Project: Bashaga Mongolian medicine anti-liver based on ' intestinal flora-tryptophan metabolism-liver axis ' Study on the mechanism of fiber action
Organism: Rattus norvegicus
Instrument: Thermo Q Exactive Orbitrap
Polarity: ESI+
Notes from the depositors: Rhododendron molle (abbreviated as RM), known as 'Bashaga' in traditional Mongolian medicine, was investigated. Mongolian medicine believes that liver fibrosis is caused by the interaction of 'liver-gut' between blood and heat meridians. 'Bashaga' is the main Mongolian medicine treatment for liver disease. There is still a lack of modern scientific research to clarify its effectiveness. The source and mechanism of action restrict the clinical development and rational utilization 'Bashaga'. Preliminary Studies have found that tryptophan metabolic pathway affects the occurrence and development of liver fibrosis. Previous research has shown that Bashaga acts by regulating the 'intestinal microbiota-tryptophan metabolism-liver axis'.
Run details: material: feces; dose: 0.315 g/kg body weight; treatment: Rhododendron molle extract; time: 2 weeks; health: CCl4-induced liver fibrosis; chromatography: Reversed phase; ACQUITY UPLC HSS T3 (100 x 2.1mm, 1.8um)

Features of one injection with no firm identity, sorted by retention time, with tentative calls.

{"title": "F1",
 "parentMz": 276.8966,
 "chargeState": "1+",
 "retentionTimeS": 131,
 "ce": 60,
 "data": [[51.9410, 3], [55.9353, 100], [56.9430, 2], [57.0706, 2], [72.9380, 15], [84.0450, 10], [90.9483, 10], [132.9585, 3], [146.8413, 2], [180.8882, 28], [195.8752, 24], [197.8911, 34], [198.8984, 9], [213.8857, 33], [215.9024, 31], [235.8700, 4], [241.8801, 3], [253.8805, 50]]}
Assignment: Reads as inorganic or metal-containing ion. Estimated probability 0.80.

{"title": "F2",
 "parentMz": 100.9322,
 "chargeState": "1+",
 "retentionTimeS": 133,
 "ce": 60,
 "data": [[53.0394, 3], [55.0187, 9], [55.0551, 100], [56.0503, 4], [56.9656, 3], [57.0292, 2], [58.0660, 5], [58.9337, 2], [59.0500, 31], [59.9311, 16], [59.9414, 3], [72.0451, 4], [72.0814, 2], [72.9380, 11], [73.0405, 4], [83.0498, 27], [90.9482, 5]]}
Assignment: Mass differences fit CO to 72.9380. No confident formula. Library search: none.

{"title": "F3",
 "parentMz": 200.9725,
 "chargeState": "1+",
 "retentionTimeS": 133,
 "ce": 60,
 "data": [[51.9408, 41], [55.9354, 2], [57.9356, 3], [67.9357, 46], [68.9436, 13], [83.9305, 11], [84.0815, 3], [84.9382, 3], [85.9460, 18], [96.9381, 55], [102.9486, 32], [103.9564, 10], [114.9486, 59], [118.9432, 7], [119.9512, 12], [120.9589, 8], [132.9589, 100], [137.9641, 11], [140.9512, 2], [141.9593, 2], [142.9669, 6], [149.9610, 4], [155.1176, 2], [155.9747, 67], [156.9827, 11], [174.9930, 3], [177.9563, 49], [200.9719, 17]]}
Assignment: Reads as inorganic or metal-containing ion. Estimated probability 0.80.

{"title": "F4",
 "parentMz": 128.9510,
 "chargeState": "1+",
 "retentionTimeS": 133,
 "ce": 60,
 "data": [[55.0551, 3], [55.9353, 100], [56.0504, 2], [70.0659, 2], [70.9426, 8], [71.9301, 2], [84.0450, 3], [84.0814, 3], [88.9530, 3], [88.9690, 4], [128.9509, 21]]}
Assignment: Reads as inorganic or metal-containing ion. Estimated probability 0.80.

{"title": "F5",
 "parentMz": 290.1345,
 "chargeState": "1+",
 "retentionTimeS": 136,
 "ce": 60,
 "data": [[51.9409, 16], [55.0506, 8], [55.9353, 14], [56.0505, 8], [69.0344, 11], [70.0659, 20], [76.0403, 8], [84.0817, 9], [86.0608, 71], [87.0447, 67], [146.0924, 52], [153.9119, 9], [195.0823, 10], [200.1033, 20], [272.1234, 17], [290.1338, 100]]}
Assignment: Small ions: 87.0447 C4H7O2+, 86.0608 C4H8NO+. No confident formula. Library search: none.

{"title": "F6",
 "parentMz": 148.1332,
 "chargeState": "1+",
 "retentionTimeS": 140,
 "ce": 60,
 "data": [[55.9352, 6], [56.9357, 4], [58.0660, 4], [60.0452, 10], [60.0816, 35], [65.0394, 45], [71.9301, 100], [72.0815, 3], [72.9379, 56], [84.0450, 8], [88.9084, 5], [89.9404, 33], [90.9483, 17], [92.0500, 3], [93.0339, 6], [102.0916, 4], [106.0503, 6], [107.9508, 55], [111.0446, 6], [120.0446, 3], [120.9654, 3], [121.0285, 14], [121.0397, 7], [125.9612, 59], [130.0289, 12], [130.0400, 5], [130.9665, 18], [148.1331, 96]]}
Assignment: Composition C7H18NO2+; not identified further. A better scan would help confirm this. Some main peaks are unassigned, so the spectrum may be mixed.

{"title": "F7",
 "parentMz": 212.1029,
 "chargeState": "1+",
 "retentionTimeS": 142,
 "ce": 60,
 "data": [[55.9352, 4], [60.0875, 3], [67.0425, 5], [68.0503, 21, "C4H6N+"], [72.9379, 53], [81.0453, 6, "C4H5N2+ (*c1cncn1C)"], [83.0611, 5, "C4H7N2+ (*c1cncn1C)"], [90.9482, 16], [95.0609, 43, "C5H7N2+ (*Cc1cncn1C)"], [96.0450, 25, "C5H6NO+"], [96.0688, 65], [107.0612, 5, "C6H7N2+"], [109.0765, 100, "C6H9N2+"], [113.9640, 16], [116.8809, 4], [124.0873, 6, "C6H10N3+ (loss of C3H4O3)"], [131.9741, 16], [152.0709, 7, "C8H10NO2+ (loss of CH4N2O)"], [153.0656, 18, "C7H9N2O2+ (*C(Cc1cncn1C)C(=O)O)"], [170.9139, 10], [188.9243, 40], [193.9303, 8], [204.8443, 4], [212.1046, 32, "C9H14N3O3+ precursor"]]}
Assignment: [M+H]+ of C9H13N3O3, probably N-Acetyl-3-methylhistidine, CC(=O)NC(Cc1cncn1C)C(=O)O. Estimated probability 0.82.
Candidates for C9H13N3O3 [M+H]+, with the chance of each: N-Acetyl-3-methylhistidine, CC(=O)NC(Cc1cncn1C)C(=O)O: 82%; something else: 18%

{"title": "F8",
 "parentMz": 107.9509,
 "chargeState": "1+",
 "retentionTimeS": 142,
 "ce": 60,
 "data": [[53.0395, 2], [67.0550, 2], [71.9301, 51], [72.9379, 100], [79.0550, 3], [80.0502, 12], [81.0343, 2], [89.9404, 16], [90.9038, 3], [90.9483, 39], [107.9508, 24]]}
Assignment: Reads as inorganic or metal-containing ion. Estimated probability 0.80.

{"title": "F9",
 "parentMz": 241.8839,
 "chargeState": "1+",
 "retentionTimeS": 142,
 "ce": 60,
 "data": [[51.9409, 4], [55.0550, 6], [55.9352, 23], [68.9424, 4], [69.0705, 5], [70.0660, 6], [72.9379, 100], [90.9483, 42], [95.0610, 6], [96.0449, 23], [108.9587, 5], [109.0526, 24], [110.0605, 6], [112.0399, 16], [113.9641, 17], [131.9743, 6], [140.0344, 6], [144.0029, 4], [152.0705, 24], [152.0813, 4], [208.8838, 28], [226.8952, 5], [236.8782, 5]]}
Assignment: Reads as inorganic or metal-containing ion. A better scan would help confirm this. Estimated probability 0.78.

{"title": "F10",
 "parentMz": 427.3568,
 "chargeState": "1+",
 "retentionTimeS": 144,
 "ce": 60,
 "data": [[55.9536, 69], [67.0550, 80, "C5H7+"], [95.0063, 72], [116.9448, 68], [119.0857, 100, "C9H11+"], [121.1016, 85, "C9H13+"]]}
Assignment: Ion formula probably C29H47O2+. Estimated probability 0.57.

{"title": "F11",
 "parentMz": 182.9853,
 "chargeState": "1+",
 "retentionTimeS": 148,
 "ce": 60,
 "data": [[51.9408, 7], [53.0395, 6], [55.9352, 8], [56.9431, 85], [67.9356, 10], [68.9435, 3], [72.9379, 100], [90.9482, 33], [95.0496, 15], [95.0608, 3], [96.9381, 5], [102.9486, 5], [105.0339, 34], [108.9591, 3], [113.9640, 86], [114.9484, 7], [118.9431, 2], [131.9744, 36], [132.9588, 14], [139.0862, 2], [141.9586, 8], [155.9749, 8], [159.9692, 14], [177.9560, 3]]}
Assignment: Reads as inorganic or metal-containing ion. Estimated probability 0.80.

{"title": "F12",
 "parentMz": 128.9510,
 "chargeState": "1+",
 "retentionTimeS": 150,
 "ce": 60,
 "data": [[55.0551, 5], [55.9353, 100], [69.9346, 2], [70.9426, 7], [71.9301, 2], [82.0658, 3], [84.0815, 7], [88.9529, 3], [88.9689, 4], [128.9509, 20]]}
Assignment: Reads as inorganic or metal-containing ion. Estimated probability 0.80.

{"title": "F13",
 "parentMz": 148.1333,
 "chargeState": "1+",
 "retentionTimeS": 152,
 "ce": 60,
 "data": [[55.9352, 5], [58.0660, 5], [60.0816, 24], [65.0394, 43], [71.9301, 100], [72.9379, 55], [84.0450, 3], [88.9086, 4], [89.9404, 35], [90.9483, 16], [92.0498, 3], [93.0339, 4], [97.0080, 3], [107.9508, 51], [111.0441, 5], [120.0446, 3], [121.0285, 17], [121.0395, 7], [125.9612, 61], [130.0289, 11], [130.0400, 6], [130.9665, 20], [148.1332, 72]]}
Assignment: Ion formula probably C7H18NO2+. This spectrum alone may not be enough to confirm it. Some main peaks are unassigned, so the spectrum may be mixed.

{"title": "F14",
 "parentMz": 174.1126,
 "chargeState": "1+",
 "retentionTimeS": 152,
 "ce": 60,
 "data": [[53.9400, 11], [55.0551, 100, "C4H7+"], [55.9352, 6], [56.0503, 17, "C3H6N+"], [56.9430, 5], [57.0342, 5, "C3H5O+"], [59.0500, 25, "C3H7O+"], [67.0551, 5, "C5H7+"], [68.0503, 15, "C4H6N+"], [69.9348, 6], [70.0659, 21, "C4H8N+"], [70.9426, 5], [72.9379, 20], [74.0608, 33, "C3H8NO+"], [83.0498, 14, "C5H7O+ (loss of C3H9NO2)"], [84.0814, 16, "C5H10N+ (loss of C3H6O3)"], [86.0606, 5, "C4H8NO+ (loss of C4H8O2)"], [90.9483, 5], [100.0762, 12, "C5H10NO+ (loss of C3H6O2)"], [101.0601, 29, "C5H9O2+ (loss of C3H7NO)"], [110.0969, 13, "C7H12N+ (loss of CH2O2 + H2O)"], [112.0760, 35, "C6H10NO+ (loss of C2H6O2)"], [114.0553, 7, "C5H8NO2+ (loss of C3H8O)"], [128.1072, 31, "C7H14NO+ (loss of CH2O2)"], [132.9579, 4], [138.0913, 15, "C8H12NO+ (loss of 2 H2O)"], [156.1021, 55, "C8H14NO2+ (loss of H2O)"], [174.1125, 38, "C8H16NO3+ precursor"]]}
Assignment: Ion C8H16NO3+, likely [M+H]+ of C8H15NO3; structure open. Estimated probability 0.74.

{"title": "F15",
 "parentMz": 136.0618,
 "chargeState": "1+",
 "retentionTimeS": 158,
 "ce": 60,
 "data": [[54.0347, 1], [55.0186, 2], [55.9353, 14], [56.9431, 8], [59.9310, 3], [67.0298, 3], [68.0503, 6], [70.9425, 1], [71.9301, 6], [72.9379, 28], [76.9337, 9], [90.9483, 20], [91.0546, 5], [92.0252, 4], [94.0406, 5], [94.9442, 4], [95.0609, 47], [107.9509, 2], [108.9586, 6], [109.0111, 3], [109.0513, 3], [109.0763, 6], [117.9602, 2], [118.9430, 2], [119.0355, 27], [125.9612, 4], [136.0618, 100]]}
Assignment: Composition C5H6N5+; not identified further.
